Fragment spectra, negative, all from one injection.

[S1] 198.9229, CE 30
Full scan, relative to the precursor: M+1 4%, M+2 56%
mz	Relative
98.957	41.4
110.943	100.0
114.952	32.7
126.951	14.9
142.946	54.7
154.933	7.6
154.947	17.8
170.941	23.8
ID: Reads as inorganic or metal-containing ion. (p = 0.80). Eluted at 40 s.

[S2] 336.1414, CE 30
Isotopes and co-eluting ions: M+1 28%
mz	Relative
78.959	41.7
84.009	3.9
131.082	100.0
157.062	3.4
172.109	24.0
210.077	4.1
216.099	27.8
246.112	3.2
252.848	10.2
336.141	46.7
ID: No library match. No formula scored well. Eluted at 45 s.

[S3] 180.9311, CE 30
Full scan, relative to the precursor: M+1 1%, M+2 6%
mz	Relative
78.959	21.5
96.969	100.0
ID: Reads as inorganic or metal-containing ion. (p = 0.80). Eluted at 46 s.

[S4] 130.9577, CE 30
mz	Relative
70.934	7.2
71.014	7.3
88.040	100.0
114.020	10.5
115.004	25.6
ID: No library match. No formula scored well. The spectrum may be mixed. Eluted at 46 s.

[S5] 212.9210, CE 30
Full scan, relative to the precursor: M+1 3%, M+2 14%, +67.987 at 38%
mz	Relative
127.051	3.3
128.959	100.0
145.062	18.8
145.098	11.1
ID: Reads as inorganic or metal-containing ion. (p = 0.80). Eluted at 45 s.

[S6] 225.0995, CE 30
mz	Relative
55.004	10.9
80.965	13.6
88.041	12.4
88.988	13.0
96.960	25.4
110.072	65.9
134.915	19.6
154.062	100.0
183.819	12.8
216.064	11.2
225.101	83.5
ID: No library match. Tentative formulas, best first: C9H13N4O3- (45% of fragment height). Eluted at 43 s.

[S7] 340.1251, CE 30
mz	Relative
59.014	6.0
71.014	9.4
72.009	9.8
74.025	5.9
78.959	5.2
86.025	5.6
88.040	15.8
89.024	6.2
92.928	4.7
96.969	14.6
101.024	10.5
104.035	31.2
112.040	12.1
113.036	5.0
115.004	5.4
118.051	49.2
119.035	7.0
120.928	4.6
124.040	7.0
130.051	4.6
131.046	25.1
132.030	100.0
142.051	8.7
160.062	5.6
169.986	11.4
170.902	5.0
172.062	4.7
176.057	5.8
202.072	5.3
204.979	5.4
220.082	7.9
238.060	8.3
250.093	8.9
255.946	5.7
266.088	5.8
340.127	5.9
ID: Best ion formula, uncertain: C12H22NO10-. (p = 0.84) The spectrum may be mixed. Eluted at 46 s.
Peak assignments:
- 59.014 = C2H3O2-
- 71.014 = C3H3O2-
- 72.009 = C2H2NO2-
- 74.025 = C2H4NO2-
- 86.025 = C3H4NO2-
- 88.040 = C3H6NO2-
- 89.024 = C3H5O3-
- 101.024 = C4H5O3-
- 104.035 = C3H6NO3-
- 112.040 = C5H6NO2-
- 115.004 = C4H3O4-
- 118.051 = C4H8NO3-
- 119.035 = C4H7O4-
- 124.040 = C6H6NO2-
- 130.051 = C5H8NO3-
- 132.030 = C4H6NO4-
- 142.051 = C6H8NO3-
- 160.062 = C6H10NO4-
- 172.062 = C7H10NO4-
- 176.057 = C6H10NO5-
- 202.072 = C8H12NO5-
- 220.082 = C8H14NO6-
- 250.093 = C9H16NO7- loss of C3H6O3
- 266.088 = C9H16NO8- loss of C3H6O2
- 340.127 = C12H22NO10- precursor

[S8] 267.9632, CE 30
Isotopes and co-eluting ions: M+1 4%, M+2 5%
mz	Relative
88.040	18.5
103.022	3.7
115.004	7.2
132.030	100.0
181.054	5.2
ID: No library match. No formula scored well. Eluted at 47 s.

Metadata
Mass spectrometer: Thermo Scientific Q Exactive Plus
MassIVE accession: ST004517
